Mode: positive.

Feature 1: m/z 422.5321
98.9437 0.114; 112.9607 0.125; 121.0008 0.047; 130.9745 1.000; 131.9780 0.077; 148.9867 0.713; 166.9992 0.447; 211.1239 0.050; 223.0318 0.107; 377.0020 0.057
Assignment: Likely inorganic or metal-containing ion. Eluted at 277 s.

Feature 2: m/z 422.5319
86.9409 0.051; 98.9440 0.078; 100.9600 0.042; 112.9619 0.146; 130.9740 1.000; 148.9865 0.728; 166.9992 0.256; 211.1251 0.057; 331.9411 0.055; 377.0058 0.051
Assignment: Likely inorganic or metal-containing ion. Eluted at 240 s.

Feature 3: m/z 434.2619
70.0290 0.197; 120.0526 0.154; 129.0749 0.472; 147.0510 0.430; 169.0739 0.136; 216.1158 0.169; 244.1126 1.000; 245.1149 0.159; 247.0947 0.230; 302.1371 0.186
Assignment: Small ions: 70.0290 C3H4NO+. Eluted at 164 s.

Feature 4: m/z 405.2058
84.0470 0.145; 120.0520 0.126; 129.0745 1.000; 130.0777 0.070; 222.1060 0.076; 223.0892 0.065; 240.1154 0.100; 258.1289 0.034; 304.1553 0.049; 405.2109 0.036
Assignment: Reads as magnesium adduct ion (MgC14H34N2O8Na+). Eluted at 125 s.

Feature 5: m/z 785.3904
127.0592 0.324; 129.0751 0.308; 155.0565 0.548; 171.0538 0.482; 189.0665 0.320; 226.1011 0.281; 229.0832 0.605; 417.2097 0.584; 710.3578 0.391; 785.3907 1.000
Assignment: Precursor loses C2H5NO2 to 710.3578. Eluted at 164 s.

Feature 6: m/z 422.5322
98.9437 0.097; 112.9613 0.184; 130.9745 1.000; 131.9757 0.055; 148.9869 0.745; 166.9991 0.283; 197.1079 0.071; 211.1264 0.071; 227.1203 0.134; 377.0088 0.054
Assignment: Likely inorganic or metal-containing ion. Eluted at 126 s.

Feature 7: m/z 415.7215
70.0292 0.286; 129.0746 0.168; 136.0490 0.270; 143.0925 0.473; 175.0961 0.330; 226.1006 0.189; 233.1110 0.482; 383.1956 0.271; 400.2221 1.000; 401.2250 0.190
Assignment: Small ions: 143.0925 C5H11N4O+, 70.0292 C3H4NO+. Eluted at 144 s.

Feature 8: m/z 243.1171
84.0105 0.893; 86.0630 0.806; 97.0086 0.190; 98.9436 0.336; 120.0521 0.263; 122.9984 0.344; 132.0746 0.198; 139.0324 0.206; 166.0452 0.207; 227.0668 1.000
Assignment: Not annotated. Eluted at 149 s.

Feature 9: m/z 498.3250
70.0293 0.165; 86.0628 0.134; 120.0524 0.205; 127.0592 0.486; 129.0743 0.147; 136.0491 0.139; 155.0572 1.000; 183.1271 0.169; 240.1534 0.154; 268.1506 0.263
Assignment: Small ions: 70.0293 C3H4NO+. Eluted at 186 s.

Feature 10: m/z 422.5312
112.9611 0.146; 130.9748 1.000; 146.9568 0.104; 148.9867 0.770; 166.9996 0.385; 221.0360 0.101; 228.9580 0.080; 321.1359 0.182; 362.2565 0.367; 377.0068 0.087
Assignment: Likely inorganic or metal-containing ion. This scan alone may not settle the call. Eluted at 315 s.

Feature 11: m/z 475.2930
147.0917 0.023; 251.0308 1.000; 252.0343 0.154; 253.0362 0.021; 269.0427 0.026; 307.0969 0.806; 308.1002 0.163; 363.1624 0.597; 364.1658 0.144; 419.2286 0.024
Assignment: Ion formula probably C26H35N8O+. Another ion of the same compound would help confirm this. Much of the strong signal is not assigned to this ion. Eluted at 340 s.

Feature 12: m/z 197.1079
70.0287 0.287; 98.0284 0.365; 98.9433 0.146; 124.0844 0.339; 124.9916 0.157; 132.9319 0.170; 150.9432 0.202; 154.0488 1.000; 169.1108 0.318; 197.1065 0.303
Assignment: No confident match or formula. Eluted at 130 s.

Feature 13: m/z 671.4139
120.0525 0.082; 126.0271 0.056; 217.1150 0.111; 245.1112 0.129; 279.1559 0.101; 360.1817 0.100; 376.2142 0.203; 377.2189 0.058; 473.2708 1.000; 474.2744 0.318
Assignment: Ion formula probably C35H55N6O7+. This spectrum alone may not be enough to confirm it. Eluted at 206 s.
Assigned peaks: 245.1112: C8H15N5O4+•; 473.2708: C20H37N6O7+

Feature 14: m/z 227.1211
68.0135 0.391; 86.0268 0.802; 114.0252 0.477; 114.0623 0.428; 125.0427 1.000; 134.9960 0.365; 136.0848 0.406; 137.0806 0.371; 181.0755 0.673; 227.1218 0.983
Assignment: Small ions: 68.0135 C3H2NO+. Eluted at 131 s.

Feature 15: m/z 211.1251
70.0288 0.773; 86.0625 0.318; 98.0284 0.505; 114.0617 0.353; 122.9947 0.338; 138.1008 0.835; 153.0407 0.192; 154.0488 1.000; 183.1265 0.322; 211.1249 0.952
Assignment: No annotation. Eluted at 119 s.

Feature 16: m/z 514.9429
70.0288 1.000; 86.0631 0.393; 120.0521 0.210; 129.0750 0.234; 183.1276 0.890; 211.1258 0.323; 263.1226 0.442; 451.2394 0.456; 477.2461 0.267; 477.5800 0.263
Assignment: Small ions: 70.0288 C3H4NO+. Eluted at 219 s.

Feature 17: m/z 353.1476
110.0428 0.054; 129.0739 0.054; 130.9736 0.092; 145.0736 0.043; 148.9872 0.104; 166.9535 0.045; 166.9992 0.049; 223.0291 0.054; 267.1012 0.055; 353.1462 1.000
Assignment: Ion formula probably C18H22N2NaO4+. This scan alone may not settle the call. Eluted at 254 s.

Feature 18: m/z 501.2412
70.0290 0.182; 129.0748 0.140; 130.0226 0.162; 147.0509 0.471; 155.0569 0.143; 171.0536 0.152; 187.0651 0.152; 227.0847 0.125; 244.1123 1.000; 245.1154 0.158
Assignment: Small ions: 70.0290 C3H4NO+. Eluted at 150 s.

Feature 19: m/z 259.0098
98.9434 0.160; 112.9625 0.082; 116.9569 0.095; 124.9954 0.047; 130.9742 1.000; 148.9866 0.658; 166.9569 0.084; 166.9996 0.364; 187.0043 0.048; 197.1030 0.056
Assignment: Likely inorganic or metal-containing ion. This scan alone may not settle the call. Eluted at 262 s.

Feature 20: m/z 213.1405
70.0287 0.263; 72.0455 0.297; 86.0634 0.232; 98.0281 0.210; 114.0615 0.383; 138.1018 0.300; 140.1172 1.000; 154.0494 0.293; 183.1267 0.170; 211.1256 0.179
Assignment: Unassigned. Eluted at 182 s.

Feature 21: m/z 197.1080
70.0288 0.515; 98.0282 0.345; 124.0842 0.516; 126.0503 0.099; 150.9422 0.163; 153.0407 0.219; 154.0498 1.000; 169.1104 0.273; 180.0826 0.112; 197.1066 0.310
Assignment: Not annotated. Eluted at 233 s.

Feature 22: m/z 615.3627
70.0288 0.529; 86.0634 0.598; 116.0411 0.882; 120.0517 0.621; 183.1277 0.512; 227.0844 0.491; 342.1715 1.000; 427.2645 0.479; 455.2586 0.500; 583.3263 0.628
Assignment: Small ions: 70.0288 C3H4NO+. Eluted at 224 s.

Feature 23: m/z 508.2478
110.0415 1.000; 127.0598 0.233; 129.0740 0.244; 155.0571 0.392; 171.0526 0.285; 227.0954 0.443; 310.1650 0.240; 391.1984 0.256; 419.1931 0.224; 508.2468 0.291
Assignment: No annotation. Eluted at 137 s.

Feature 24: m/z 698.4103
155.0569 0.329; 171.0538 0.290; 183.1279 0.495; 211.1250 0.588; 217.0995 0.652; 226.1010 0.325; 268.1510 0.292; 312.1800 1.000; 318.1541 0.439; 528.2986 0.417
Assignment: No annotation. Eluted at 162 s.

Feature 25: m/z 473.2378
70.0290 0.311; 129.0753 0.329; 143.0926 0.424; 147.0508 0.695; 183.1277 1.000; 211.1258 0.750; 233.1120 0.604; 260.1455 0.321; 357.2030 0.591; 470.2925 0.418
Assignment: Small ions: 143.0926 C5H11N4O+, 70.0290 C3H4NO+. Eluted at 146 s.

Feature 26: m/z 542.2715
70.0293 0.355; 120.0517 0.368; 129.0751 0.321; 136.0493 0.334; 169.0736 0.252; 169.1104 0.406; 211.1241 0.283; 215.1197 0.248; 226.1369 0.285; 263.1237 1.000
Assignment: Small ions: 70.0293 C3H4NO+. Eluted at 188 s.

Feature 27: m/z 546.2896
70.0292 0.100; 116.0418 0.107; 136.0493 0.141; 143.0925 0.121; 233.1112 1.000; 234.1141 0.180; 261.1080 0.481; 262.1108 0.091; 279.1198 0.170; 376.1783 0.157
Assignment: Small ions: 143.0925 C5H11N4O+, 70.0292 C3H4NO+. Eluted at 162 s.

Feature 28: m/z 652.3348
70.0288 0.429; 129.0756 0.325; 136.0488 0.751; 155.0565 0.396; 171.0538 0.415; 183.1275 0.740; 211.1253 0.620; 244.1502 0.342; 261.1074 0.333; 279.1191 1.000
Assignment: Small ions: 70.0288 C3H4NO+. Eluted at 180 s.

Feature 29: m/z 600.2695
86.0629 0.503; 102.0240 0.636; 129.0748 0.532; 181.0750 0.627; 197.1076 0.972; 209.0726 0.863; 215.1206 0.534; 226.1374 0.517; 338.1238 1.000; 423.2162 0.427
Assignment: Unknown. Eluted at 180 s.

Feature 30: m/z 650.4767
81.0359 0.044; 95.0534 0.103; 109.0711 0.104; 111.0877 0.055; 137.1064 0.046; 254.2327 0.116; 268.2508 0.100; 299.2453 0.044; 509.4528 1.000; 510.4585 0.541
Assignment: The ion is C34H69NO8P+. This scan alone may not settle the call. Eluted at 328 s.

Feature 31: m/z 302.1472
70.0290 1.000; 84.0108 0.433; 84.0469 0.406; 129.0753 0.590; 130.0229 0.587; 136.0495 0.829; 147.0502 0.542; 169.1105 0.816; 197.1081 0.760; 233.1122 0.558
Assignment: Small ions: 70.0290 C3H4NO+. Eluted at 148 s.

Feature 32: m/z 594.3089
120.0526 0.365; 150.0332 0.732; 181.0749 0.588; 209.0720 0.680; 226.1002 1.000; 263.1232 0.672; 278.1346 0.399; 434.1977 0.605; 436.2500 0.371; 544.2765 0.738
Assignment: Not annotated. Eluted at 193 s.

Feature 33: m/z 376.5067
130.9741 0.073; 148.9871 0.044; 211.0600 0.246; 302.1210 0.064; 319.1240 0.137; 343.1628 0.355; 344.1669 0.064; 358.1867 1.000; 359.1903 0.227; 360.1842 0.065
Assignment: Likely inorganic or metal-containing ion. This scan alone may not settle the call. Eluted at 275 s.

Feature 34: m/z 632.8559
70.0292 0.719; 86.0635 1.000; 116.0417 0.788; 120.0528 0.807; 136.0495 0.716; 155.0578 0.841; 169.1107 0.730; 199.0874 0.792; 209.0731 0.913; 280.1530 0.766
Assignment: Small ions: 70.0292 C3H4NO+. Eluted at 193 s.

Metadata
Sample origin: Staphylococcus sp.
Acquired on: impact HD
Study design: Bacterial and fungal isolates from healthy human skin were grown in TSB and their culture extracts profiled by LC-MS/MS. The dataset is a metabolomic resource of individual isolates, with internal QC runs and no designed comparison groups.
Preparation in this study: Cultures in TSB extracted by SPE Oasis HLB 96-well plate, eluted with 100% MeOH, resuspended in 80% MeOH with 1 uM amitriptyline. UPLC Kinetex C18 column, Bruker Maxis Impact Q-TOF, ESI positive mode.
Material: culture extract of skin isolate
Extract: SPE HLB, 100% MeOH elution
Medium: TSB
Setting: human skin isolate
Title: Human Skin Microbiome Isolates
Keywords: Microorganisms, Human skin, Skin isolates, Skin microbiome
